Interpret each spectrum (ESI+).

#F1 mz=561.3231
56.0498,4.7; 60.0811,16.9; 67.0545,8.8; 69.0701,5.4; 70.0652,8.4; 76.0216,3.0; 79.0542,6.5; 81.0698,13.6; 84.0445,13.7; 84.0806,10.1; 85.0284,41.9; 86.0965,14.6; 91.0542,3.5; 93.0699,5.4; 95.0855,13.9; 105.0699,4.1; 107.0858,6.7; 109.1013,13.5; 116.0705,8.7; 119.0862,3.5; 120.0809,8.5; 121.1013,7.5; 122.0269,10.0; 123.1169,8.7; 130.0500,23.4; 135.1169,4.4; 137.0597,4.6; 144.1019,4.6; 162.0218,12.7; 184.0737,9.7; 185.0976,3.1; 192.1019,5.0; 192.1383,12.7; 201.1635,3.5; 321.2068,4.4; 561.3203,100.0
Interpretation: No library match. Formula: undetermined. Low-mass fragments fit 144.1019 C7H14NO2+, 135.1169 C10H15+, 130.0500 C5H8NO3+, 123.1169 C9H15+, 121.1013 C9H13+, 120.0809 C8H10N+, 119.0862 C9H11+, 116.0705 C5H10NO2+, 109.1013 C8H13+, 107.0858 C8H11+, 105.0699 C8H9+, 95.0855 C7H11+, 93.0699 C7H9+, 91.0542 C7H7+, 86.0965 C5H12N+, 85.0284 C4H5O2+, 84.0806 C5H10N+, 84.0445 C4H6NO+, 81.0698 C6H9+, 79.0542 C6H7+, 70.0652 C4H8N+, 69.0701 C5H9+, 67.0545 C5H7+, 60.0811 C3H10N+, 56.0498 C3H6N+. Eluted at 286 s.

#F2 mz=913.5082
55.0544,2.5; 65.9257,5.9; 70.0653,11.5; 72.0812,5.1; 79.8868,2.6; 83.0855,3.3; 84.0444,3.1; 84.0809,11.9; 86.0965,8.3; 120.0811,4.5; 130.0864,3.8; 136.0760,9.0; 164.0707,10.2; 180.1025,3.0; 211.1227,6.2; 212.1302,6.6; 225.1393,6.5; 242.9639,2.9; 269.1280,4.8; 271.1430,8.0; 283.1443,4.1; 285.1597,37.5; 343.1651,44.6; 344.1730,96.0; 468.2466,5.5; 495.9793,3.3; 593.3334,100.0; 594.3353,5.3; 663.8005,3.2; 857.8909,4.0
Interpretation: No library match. Formula: undetermined. Low-mass fragments fit 136.0760 C8H10NO+, 86.0965 C5H12N+, 84.0809 C5H10N+, 72.0812 C4H10N+, 70.0653 C4H8N+. Eluted at 287 s.

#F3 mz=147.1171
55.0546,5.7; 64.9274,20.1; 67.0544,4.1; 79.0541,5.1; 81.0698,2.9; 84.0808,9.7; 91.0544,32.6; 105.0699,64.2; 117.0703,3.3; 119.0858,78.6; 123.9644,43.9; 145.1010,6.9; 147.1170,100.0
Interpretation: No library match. Formula: undetermined. Neutral losses: C2H4 to 119.0858, C3H6 to 105.0699, C4H8 to 91.0544. Low-mass fragments fit 145.1010 C11H13+, 119.0858 C9H11+, 105.0699 C8H9+, 91.0544 C7H7+, 79.0541 C6H7+, 67.0544 C5H7+, 55.0546 C4H7+. Eluted at 288 s.

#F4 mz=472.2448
70.0652,2.4; 84.0808,2.7; 85.0286,3.8; 86.0966,3.4; 108.0444,6.7 = C6H6NO+; 120.0809,4.5 = C8H10N+; 121.0886,2.2; 124.0758,10.5 = C7H10NO+; 138.0915,8.0 = C8H12NO+; 162.0914,2.0; 168.0657,7.1 = C8H10NO3+; 180.1021,100.0 = C10H14NO2+; 303.1706,22.0 = C17H23N2O3+ (C8H11NO3 lost); 347.1601,30.0 = C18H23N2O5+ (C7H11NO lost); 472.2404,6.3 = C25H34N3O6+ precursor
Interpretation: Best ion formula, uncertain: C25H34N3O6+. This spectrum alone may not be enough to confirm it. (p = 0.62). Eluted at 290 s.
Candidates for C25H33N3O6 [M+H]+, with the chance of each: 0.10 O=C(C=Cc1ccc(O)c(O)c1)NCCCCNCCCNC(=O)CCc1ccc(O)c(O)c1 | 0.03 NCCCCN(CCCNC(=O)CCc1ccc(O)c(O)c1)C(=O)C=Cc1ccc(O)c(O)c1 (in silico) | 0.87 not listed

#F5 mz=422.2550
55.0546,8.4 = C4H7+; 60.0810,20.2 = C3H10N+; 62.0604,6.1 = C2H8NO+; 67.0543,10.5 = C5H7+; 69.0699,5.2 = C5H9+; 70.0652,9.9 = C4H8N+; 74.0714,9.6; 79.0543,23.6 = C6H7+; 81.0699,8.8 = C6H9+; 84.0807,12.5 = C5H10N+; 85.0285,79.7 = C4H5O2+; 85.0648,6.0 = C5H9O+; 86.0964,7.7 = C5H12N+; 91.0544,21.1 = C7H7+; 93.0699,18.6 = C7H9+; 95.0492,12.6 = C6H7O+; 95.0855,6.6 = C7H11+; 105.0700,36.5 = C8H9+; 107.0493,6.8 = C7H7O+; 107.0856,11.5 = C8H11+; 109.0649,6.0 = C7H9O+; 114.0658,5.4; 117.0702,7.6 = C9H9+; 119.0857,10.9 = C9H11+; 120.0810,5.4 = C8H10N+; 128.1070,8.5 = C7H14NO+; 129.0703,7.7 = C10H9+; 131.0858,11.4 = C10H11+; 133.1009,5.2 = C10H13+; 145.1018,6.4 = C11H13+; 147.0807,11.0 = C10H11O+; 161.1322,5.0 = C12H17+; 170.1173,10.9 = C9H16NO2+; 360.2516,4.8; 404.2429,23.6 = C23H34NO5+ (H2O lost); 422.2522,100.0 = C23H36NO6+ precursor
Interpretation: A weak lead: CAR 16:5;O2, C23H35NO6, [M+H]+. (p = 0.50). Eluted at 304 s.

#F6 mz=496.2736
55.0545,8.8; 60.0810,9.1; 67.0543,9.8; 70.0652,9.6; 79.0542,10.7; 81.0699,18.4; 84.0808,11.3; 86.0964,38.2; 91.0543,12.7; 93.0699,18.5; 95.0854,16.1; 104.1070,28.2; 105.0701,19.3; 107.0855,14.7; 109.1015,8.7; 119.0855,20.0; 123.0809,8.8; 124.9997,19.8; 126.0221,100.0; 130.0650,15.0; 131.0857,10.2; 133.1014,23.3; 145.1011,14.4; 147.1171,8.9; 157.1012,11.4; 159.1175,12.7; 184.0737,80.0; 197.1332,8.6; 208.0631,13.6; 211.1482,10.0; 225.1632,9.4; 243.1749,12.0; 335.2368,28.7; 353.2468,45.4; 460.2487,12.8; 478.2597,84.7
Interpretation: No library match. Formula: undetermined. Low-mass fragments fit 159.1175 C12H15+, 157.1012 C12H13+, 147.1171 C11H15+, 145.1011 C11H13+, 133.1014 C10H13+, 131.0857 C10H11+, 130.0650 C9H8N+, 123.0809 C8H11O+, 119.0855 C9H11+, 109.1015 C8H13+, 107.0855 C8H11+, 105.0701 C8H9+, 104.1070 C5H14NO+, 95.0854 C7H11+, 93.0699 C7H9+, 91.0543 C7H7+, 86.0964 C5H12N+, 84.0808 C5H10N+, 81.0699 C6H9+, 79.0542 C6H7+, 70.0652 C4H8N+, 67.0543 C5H7+, 60.0810 C3H10N+, 55.0545 C4H7+. Eluted at 304 s.

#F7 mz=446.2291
56.0498,2.1; 70.0652,19.2 = C4H8N+; 74.0600,14.7 = C3H8NO+; 79.0542,2.3; 81.0700,3.1; 84.0807,3.2; 85.0285,7.3 = C4H5O2+; 86.0963,2.7; 91.0542,2.8; 93.0698,2.3; 103.0541,11.6 = C8H7+; 105.0699,2.3; 114.0662,2.6; 116.0707,46.1 = C5H10NO2+; 131.0492,100.0 = C9H7O+; 136.0619,3.3; 199.1085,3.1; 202.1229,17.7 = C13H16NO+; 217.1183,43.2 = C9H17N2O4+; 230.1176,23.9 = C14H16NO2+; 331.1643,4.5 = C18H23N2O4+ (C5H9NO2 lost); 428.2158,7.6
Interpretation: C23H32N3O6+; most likely C23H31N3O6 as [M+H]+. No structure assigned. (p = 0.87). Eluted at 308 s.
Candidates for C23H31N3O6 [M+H]+, with the chance of each: 0.12 CC(C)C(NC(=O)C=Cc1ccccc1)C(=O)NC(C(=O)N1CCCC1C(=O)O)C(C)O (in silico) | 0.88 not listed

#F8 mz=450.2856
60.0810,6.6 = C3H10N+; 67.0543,2.8; 81.0699,3.0; 85.0284,13.3 = C4H5O2+; 91.0543,2.1; 95.0856,7.0 = C7H11+; 110.0713,4.4; 116.0706,2.1; 120.0811,3.2; 123.0805,8.3 = C8H11O+; 151.0755,100.0 = C9H11O2+; 253.1431,2.5; 450.2852,49.8 = C25H40NO6+ precursor
Interpretation: Best ion formula, uncertain: C25H40NO6+. (p = 0.66). Eluted at 308 s.

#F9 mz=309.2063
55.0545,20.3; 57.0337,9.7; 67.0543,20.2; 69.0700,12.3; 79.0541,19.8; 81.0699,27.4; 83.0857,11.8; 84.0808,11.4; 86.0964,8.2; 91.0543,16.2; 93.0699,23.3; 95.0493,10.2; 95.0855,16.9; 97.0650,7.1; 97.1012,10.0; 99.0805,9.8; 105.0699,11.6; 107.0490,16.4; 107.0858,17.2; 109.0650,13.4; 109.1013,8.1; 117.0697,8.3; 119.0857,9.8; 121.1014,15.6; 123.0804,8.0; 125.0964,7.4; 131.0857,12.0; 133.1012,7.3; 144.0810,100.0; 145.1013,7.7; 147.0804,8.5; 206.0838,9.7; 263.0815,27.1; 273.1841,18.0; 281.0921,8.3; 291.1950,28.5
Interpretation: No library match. Formula: undetermined. Neutral losses: H2O to 291.1950, 2 H2O to 273.1841. Low-mass fragments fit 145.1013 C11H13+, 144.0810 C10H10N+, 133.1012 C10H13+, 131.0857 C10H11+, 125.0964 C8H13O+, 123.0804 C8H11O+, 121.1014 C9H13+, 119.0857 C9H11+, 117.0697 C9H9+, 109.1013 C8H13+, 109.0650 C7H9O+, 107.0858 C8H11+, 107.0490 C7H7O+, 105.0699 C8H9+, 99.0805 C6H11O+, 97.1012 C7H13+, 97.0650 C6H9O+, 95.0855 C7H11+, 95.0493 C6H7O+, 93.0699 C7H9+, 91.0543 C7H7+, 86.0964 C5H12N+, 84.0808 C5H10N+, 83.0857 C6H11+, 81.0699 C6H9+, 79.0541 C6H7+, 69.0700 C5H9+, 67.0543 C5H7+, 57.0337 C3H5O+, 55.0545 C4H7+. Eluted at 308 s.

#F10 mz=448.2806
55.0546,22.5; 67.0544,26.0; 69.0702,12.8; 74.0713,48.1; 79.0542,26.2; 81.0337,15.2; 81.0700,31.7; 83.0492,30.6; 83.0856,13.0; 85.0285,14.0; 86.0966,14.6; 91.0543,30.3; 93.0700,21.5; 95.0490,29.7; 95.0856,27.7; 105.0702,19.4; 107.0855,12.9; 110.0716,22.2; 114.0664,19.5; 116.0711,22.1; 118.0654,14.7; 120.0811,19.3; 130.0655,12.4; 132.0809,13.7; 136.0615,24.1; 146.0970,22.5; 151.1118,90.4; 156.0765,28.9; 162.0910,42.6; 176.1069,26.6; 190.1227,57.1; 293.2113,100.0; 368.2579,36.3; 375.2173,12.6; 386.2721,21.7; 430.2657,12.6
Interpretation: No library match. Candidate ion formulas, none certain: C24H38N3O5+ (96% of fragment height). Low-mass fragments fit 156.0765 C6H10N3O2+, 151.1118 C10H15O+, 146.0970 C10H12N+, 132.0809 C9H10N+, 130.0655 C9H8N+, 120.0811 C8H10N+, 118.0654 C8H8N+, 116.0711 C5H10NO2+, 114.0664 C4H8N3O+, 110.0716 C5H8N3+, 107.0855 C8H11+, 105.0702 C8H9+, 95.0856 C7H11+, 95.0490 C6H7O+, 93.0700 C7H9+, 91.0543 C7H7+, 86.0966 C5H12N+, 85.0285 C4H5O2+, 83.0856 C6H11+, 83.0492 C5H7O+, 81.0700 C6H9+, 81.0337 C5H5O+, 79.0542 C6H7+, 74.0713 C2H8N3+, 69.0702 C5H9+, 67.0544 C5H7+, 55.0546 C4H7+. Eluted at 309 s.

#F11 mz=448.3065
55.0546,3.0 = C4H7+; 67.0544,3.5 = C5H7+; 69.0702,1.9 = C5H9+; 70.0653,1.8 = C4H8N+; 71.0857,2.0 = C5H11+; 74.0713,9.4; 79.0543,2.7 = C6H7+; 81.0337,1.9 = C5H5O+; 81.0698,4.6 = C6H9+; 83.0491,4.8 = C5H7O+; 85.0287,1.9 = C4H5O2+; 91.0544,3.4 = C7H7+; 93.0699,3.6 = C7H9+; 95.0493,3.2 = C6H7O+; 95.0857,3.1 = C7H11+; 105.0703,2.9 = C8H9+; 110.0716,3.1; 114.0666,2.9; 116.0708,1.8 = C5H10NO2+; 118.0651,3.6 = C8H8N+; 119.0859,1.8 = C9H11+; 120.0813,3.2 = C8H10N+; 121.1015,1.8 = C9H13+; 132.0812,1.8 = C9H10N+; 136.0623,2.7; 146.0970,2.7 = C10H12N+; 151.1119,13.3 = C10H15O+; 156.0774,3.4; 162.0913,6.5 = C10H12NO+; 176.1064,4.2 = C11H14NO+; 190.1227,9.4 = C12H16NO+; 246.1859,1.7 = C16H24NO+; 293.2111,14.7 = C18H29O3+ (C8H13NO2 lost); 368.2580,4.2 = C24H34NO2+ (C2H8O3 lost); 386.2706,2.7 = C24H36NO3+ (C2H6O2 lost); 448.3073,100.0 = C26H42NO5+ precursor
Interpretation: Best ion formula, uncertain: C26H42NO5+. This spectrum alone may not be enough to confirm it. (p = 0.69). Eluted at 309 s.

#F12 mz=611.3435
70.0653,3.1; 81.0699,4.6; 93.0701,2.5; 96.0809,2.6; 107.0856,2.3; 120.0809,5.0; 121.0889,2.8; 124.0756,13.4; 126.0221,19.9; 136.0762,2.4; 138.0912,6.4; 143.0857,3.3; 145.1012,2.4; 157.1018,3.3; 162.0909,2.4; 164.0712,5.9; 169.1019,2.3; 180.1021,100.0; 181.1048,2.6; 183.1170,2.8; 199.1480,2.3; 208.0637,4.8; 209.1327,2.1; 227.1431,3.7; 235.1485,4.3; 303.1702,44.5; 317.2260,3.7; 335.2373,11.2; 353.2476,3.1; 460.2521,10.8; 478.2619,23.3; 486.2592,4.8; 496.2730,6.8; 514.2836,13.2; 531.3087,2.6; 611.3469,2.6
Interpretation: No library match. Formula: undetermined. Low-mass fragments fit 138.0912 C8H12NO+, 124.0756 C7H10NO+, 120.0809 C8H10N+. Eluted at 312 s.

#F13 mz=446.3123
55.0546,4.1 = C4H7+; 57.0338,3.1; 60.0811,14.0 = C3H10N+; 67.0545,6.9 = C5H7+; 69.0700,8.5 = C5H9+; 70.0653,5.1 = C4H8N+; 74.0600,3.6; 79.0543,3.2; 81.0699,9.3 = C6H9+; 83.0856,6.3 = C6H11+; 84.0810,5.8 = C5H10N+; 85.0285,100.0 = C4H5O2+; 86.0965,3.8; 91.0544,5.4 = C7H7+; 93.0701,4.5 = C7H9+; 95.0858,11.5 = C7H11+; 97.1014,5.2 = C7H13+; 103.0545,2.4; 105.0702,4.5 = C8H9+; 107.0857,5.7 = C8H11+; 109.1017,5.8 = C8H13+; 116.0705,11.2 = C5H10NO2+; 119.0859,3.0; 121.1013,4.9 = C9H13+; 131.0493,16.7 = C9H7O+; 131.0858,2.9; 133.1016,3.1; 136.0623,3.3; 144.1023,4.3 = C7H14NO2+; 202.1235,3.0; 203.1810,2.9; 217.1193,7.5; 230.1181,2.9; 239.2019,3.0; 341.2331,2.8; 446.3127,79.8 = C23H44NO7+ precursor
Interpretation: Likely the lipid CAR 16:1;O3 (C23H43NO7, [M+H]+). (p = 0.82). Eluted at 314 s.

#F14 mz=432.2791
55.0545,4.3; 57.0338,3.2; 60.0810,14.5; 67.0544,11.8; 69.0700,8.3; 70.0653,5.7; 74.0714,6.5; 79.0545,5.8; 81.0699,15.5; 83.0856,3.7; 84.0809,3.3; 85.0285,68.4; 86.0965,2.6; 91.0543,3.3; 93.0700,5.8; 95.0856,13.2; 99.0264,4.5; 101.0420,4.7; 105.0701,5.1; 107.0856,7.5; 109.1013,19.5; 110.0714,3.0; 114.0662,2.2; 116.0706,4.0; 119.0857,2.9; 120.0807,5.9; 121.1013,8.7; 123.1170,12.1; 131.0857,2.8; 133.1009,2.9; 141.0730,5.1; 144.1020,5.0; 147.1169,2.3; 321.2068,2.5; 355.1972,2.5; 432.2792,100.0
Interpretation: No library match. Candidate ion formulas, none certain: C22H42NO5S+ (96% of fragment height). If right, neutral C22H41NO5S, [M+H]+. Under C22H42NO5S+: fragment formulas: 144.1020 C7H14NO2+, 141.0730 C8H13S+, 133.1009 C10H13+, 131.0857 C10H11+, 123.1170 C9H15+, 121.1013 C9H13+, 120.0807 C8H10N+, 119.0857 C9H11+, 116.0706 C5H10NO2+, 109.1013 C8H13+, 107.0856 C8H11+, 105.0701 C8H9+, 101.0420 C5H9S+, 99.0264 C5H7S+, 95.0856 C7H11+, 93.0700 C7H9+, 91.0543 C7H7+, 85.0285 C4H5O2+, 84.0809 C5H10N+, 83.0856 C6H11+, 81.0699 C6H9+, 79.0545 C6H7+, 70.0653 C4H8N+, 69.0700 C5H9+, 67.0544 C5H7+, 60.0810 C3H10N+, 57.0338 C3H5O+, 55.0545 C4H7+. Eluted at 315 s.

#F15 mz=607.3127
70.0652,4.9 = C4H8N+; 79.0542,2.4; 81.0704,2.0; 84.0809,2.2; 86.0967,4.3 = C5H12N+; 95.0857,2.6; 120.0810,6.2 = C8H10N+; 122.0601,2.3; 124.0758,18.0 = C7H10NO+; 125.8314,2.1; 134.0969,2.2; 136.0758,5.0 = C8H10NO+; 138.0914,7.3 = C8H12NO+; 148.0757,2.3; 153.8983,2.1; 164.0706,12.0 = C9H10NO2+; 166.0866,4.7 = C9H12NO2+; 180.1020,100.0 = C10H14NO2+; 182.0806,4.5 = C9H12NO3+; 287.1399,5.1 = C16H19N2O3+; 291.1705,4.1 = C16H23N2O3+; 303.1706,40.6 = C17H23N2O3+; 315.8253,2.0; 347.1585,2.5; 482.2293,12.6 = C26H32N3O6+ (C7H11NO lost); 589.3086,2.1
Interpretation: C33H43N4O7+; most likely C33H42N4O7 as [M+H]+. No structure assigned. Likely class: Tetrapyrroles and derivatives. (p = 0.80). Eluted at 315 s.

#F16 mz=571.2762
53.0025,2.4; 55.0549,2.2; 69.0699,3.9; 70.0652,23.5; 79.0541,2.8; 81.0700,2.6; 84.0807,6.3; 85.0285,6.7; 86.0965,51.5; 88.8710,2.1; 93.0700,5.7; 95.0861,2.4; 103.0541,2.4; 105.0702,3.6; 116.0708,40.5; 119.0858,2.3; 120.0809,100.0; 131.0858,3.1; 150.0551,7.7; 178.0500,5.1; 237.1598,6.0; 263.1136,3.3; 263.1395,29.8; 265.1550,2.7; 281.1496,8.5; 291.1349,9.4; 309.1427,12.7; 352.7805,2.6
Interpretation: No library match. Formula: undetermined. Low-mass fragments fit 120.0809 C8H10N+, 116.0708 C5H10NO2+, 93.0700 C7H9+, 86.0965 C5H12N+, 85.0285 C4H5O2+, 84.0807 C5H10N+, 70.0652 C4H8N+. Eluted at 320 s.

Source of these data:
Species: Mus musculus
Acquired on: Q Exactive
Sample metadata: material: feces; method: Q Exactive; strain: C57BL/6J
Data set: Hyperglycemic Gut Antibiotic Resilience
Repository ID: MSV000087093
